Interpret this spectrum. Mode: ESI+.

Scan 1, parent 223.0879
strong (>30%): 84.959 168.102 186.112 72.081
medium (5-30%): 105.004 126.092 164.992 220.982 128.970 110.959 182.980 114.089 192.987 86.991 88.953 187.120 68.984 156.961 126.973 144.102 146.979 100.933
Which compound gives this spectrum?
By mass alone: 144.102 C7H14NO2+, 72.081 C4H10N+. Retention time: 13 s.

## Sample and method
Sample origin: Acinonyx jubatus
Mass spectrometer: maXis
Preparation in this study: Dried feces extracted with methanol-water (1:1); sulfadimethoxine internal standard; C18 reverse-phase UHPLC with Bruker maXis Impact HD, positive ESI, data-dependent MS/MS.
Sample: material: feces; method: C18 positive ESI maXis; health: healthy
Dataset: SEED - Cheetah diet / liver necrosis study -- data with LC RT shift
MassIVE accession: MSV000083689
